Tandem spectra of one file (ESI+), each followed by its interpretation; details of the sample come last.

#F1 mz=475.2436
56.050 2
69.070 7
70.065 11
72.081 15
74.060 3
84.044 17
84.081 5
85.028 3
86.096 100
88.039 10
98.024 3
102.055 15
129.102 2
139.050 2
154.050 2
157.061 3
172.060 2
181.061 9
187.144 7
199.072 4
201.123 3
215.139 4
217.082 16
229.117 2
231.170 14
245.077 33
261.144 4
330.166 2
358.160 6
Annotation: Tentative formulas, best first: C25H35N2O7+ (score 0.61, explains 96%). Assuming C25H35N2O7+: fragment formulas: 245.077 C9H13N2O6+, 231.170 C11H23N2O3+, 217.082 C8H13N2O5+, 215.139 C10H19N2O3+, 187.144 C9H19N2O2+, 181.061 C8H9N2O3+, 102.055 C4H8NO2+, 88.039 C3H6NO2+, 86.096 C5H12N+, 84.081 C5H10N+, 84.044 C4H6NO+, 72.081 C4H10N+, 70.065 C4H8N+, 69.070 C5H9+. RT = 3.7 min

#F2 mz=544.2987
55.055 4 C4H7+
56.050 4
70.065 100 C4H8N+
72.081 47 C4H10N+
74.060 8 C3H8NO+
84.044 7 C4H6NO+
84.081 10 C5H10N+
86.096 20 C5H12N+
87.055 2
102.055 5 C4H8NO2+
110.071 4
118.086 2
120.081 3
127.087 2
129.102 5 C6H13N2O+
136.076 3
153.102 3
155.081 3
169.134 14 C9H17N2O+
171.113 13 C8H15N2O2+
183.113 4 C9H15N2O2+
187.108 2
197.129 6 C10H17N2O2+
199.108 11 C9H15N2O3+
201.123 5 C9H17N2O3+
215.139 5 C10H19N2O3+
229.118 12 C10H17N2O4+
298.176 10 C14H24N3O4+
346.196 2
427.217 9 C19H31N4O7+
443.248 4
544.297 27 precursor
Annotation: Ion C24H42N5O9+, likely [M+H]+ of C24H41N5O9; structure open. This scan alone may not settle the call. (p = 0.79). RT = 3.7 min

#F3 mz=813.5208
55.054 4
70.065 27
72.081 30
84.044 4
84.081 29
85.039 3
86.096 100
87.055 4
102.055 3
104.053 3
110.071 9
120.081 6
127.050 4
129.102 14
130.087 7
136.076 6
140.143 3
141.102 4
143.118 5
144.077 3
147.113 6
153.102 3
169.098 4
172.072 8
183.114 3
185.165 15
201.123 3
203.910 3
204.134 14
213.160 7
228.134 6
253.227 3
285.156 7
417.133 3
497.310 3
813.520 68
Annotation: By mass alone: 147.113 C6H15N2O2+, 136.076 C8H10NO+, 130.087 C6H12NO2+, 129.102 C6H13N2O+, 120.081 C8H10N+, 110.071 C5H8N3+, 86.096 C5H12N+, 84.081 C5H10N+, 72.081 C4H10N+, 70.065 C4H8N+. Commonly read as 86.096 (leucine or isoleucine immonium), 84.081 (lysine or pipecolate immonium), 70.065 (proline immonium), though other structures fit. RT = 3.9 min

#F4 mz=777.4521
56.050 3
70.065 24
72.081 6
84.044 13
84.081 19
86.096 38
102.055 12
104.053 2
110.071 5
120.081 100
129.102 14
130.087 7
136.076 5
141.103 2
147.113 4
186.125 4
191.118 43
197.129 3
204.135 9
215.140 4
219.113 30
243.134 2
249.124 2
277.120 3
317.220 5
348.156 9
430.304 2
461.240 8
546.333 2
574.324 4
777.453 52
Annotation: By mass alone: 136.076 C8H10NO+, 130.087 C6H12NO2+, 129.102 C6H13N2O+, 120.081 C8H10N+, 102.055 C4H8NO2+, 86.096 C5H12N+, 84.081 C5H10N+, 84.044 C4H6NO+, 72.081 C4H10N+, 70.065 C4H8N+. Commonly read as 120.081 (phenylalanine immonium), 86.096 (leucine or isoleucine immonium), 84.081 (lysine or pipecolate immonium), though other structures fit. RT = 4.1 min

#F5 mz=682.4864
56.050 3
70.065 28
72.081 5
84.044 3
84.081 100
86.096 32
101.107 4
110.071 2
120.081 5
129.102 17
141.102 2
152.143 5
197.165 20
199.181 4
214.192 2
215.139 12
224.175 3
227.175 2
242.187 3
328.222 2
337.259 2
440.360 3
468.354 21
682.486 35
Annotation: By mass alone: 129.102 C6H13N2O+, 120.081 C8H10N+, 86.096 C5H12N+, 84.081 C5H10N+, 72.081 C4H10N+, 70.065 C4H8N+. Commonly read as 86.096 (leucine or isoleucine immonium), 84.081 (lysine or pipecolate immonium), 70.065 (proline immonium), though other structures fit. RT = 4.5 min

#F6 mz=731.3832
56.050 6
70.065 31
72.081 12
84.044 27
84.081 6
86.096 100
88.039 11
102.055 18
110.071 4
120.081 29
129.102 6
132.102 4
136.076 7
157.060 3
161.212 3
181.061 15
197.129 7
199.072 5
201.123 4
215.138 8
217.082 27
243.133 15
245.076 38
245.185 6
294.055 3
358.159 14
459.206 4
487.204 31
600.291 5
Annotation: By mass alone: 136.076 C8H10NO+, 129.102 C6H13N2O+, 120.081 C8H10N+, 102.055 C4H8NO2+, 88.039 C3H6NO2+, 86.096 C5H12N+, 84.081 C5H10N+, 84.044 C4H6NO+, 72.081 C4H10N+, 70.065 C4H8N+, 56.050 C3H6N+. Commonly read as 120.081 (phenylalanine immonium), 86.096 (leucine or isoleucine immonium), 84.044 (glutamate or glutamine fragment), though other structures fit. RT = 4.6 min

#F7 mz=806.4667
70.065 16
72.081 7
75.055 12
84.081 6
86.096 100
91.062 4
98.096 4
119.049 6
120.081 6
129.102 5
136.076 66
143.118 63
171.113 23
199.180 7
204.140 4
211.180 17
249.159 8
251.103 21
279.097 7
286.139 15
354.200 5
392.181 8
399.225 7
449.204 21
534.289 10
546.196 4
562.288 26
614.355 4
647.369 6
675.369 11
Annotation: By mass alone: 171.113 C8H15N2O2+, 143.118 C7H15N2O+, 136.076 C8H10NO+, 120.081 C8H10N+, 86.096 C5H12N+, 84.081 C5H10N+, 75.055 C2H7N2O+, 72.081 C4H10N+, 70.065 C4H8N+. Commonly read as 136.076 (tyrosine immonium), 86.096 (leucine or isoleucine immonium), 70.065 (proline immonium), though other structures fit. RT = 5.0 min

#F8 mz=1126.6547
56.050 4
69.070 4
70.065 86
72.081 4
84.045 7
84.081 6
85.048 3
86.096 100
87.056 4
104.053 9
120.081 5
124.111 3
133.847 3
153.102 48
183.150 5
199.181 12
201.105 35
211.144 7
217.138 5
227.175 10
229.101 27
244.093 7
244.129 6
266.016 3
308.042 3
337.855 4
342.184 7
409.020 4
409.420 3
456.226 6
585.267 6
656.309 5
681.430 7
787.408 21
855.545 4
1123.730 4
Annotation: By mass alone: 153.102 C8H13N2O+, 120.081 C8H10N+, 86.096 C5H12N+, 84.081 C5H10N+, 84.045 C4H6NO+, 70.065 C4H8N+. Commonly read as 86.096 (leucine or isoleucine immonium), 70.065 (proline immonium), though other structures fit. RT = 5.1 min

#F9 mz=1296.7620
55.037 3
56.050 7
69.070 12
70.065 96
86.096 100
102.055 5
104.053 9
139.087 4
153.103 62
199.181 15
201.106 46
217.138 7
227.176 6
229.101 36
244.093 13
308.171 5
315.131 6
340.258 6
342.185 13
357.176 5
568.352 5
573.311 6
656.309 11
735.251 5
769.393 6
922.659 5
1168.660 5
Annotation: By mass alone: 153.103 C8H13N2O+, 102.055 C4H8NO2+, 86.096 C5H12N+, 70.065 C4H8N+, 69.070 C5H9+, 56.050 C3H6N+. Commonly read as 86.096 (leucine or isoleucine immonium), 70.065 (proline immonium), though other structures fit. RT = 5.3 min

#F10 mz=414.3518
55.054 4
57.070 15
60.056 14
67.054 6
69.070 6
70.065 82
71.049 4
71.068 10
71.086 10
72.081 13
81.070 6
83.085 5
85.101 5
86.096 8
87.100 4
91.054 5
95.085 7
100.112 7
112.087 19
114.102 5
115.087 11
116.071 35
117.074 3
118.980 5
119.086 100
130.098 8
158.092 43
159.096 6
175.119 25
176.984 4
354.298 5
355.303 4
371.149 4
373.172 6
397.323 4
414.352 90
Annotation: [M+H]+ of C22H44N4O3; a weak lead is C16:0 N-Acyl Arginine, CCCCCCCCCCCCCCCC(=O)NC(CCCN=C(N)N)C(=O)O or something close to it. Class: Carboxylic acids and derivatives. What was isolated is the M+1 isotope of that ion. (p = 0.67). RT = 6.7 min

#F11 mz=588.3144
62.060 15 C2H8NO+
81.033 9 C5H5O+
86.060 12 C4H8NO+
91.066 9
98.984 18 H4O4P+
109.028 17 C6H5O2+
152.070 9
184.897 6
207.005 14 C6H8O6P+
243.026 15 C6H12O8P+
268.058 14 C8H15NO7P+
286.068 100 C8H17NO8P+
Annotation: Best ion formula, uncertain: C25H51NO12P+. (p = 0.71). RT = 6.8 min

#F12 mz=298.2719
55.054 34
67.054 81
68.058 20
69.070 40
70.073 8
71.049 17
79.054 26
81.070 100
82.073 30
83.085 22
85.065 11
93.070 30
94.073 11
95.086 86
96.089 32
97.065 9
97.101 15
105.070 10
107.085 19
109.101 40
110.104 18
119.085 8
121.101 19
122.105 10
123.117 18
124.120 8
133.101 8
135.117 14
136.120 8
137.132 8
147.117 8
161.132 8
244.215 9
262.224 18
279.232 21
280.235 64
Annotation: By mass alone: 97.101 C7H13+, 97.065 C6H9O+, 95.086 C7H11+, 93.070 C7H9+, 85.065 C5H9O+, 83.085 C6H11+, 81.070 C6H9+, 79.054 C6H7+, 71.049 C4H7O+, 69.070 C5H9+, 67.054 C5H7+, 55.054 C4H7+. RT = 6.9 min

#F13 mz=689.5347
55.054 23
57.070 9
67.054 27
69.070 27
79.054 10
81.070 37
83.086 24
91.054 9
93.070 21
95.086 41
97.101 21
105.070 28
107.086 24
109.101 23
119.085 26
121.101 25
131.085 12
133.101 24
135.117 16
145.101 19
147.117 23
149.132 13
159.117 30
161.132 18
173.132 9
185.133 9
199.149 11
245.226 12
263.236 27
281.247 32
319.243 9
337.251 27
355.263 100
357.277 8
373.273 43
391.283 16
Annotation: Tentative formulas, best first: C42H73O7+ (score 0.87, explains 100%). Top candidate: [M+H]+ of C42H72O7. Assuming C42H73O7+: main product ions: 391.283 C24H39O4+, 373.273 C24H37O3+, 357.277 C24H37O2+, 355.263 C24H35O2+, 337.251 C24H33O+, 319.243 C24H31+, 281.247 C18H33O2+, 263.236 C18H31O+, 245.226 C18H29+, 199.149 C15H19+, 185.133 C14H17+, 173.132 C13H17+, 161.132 C12H17+, 159.117 C12H15+, 149.132 C11H17+, 147.117 C11H15+, 145.101 C11H13+, 135.117 C10H15+, 133.101 C10H13+, 131.085 C10H11+, 121.101 C9H13+, 119.085 C9H11+, 109.101 C8H13+, 107.086 C8H11+, 105.070 C8H9+, 97.101 C7H13+, 95.086 C7H11+, 93.070 C7H9+, 91.054 C7H7+, 83.086 C6H11+, 81.070 C6H9+, 79.054 C6H7+, 69.070 C5H9+, 67.054 C5H7+, 57.070 C4H9+, 55.054 C4H7+. RT = 9.0 min

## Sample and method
Sample origin: Mus musculus
MS platform: Q Exactive
Extract: 70% methanol
Material: feces
Genotype: heterozygous Baat knockout
Study: BAAT knockout mouse metabolome
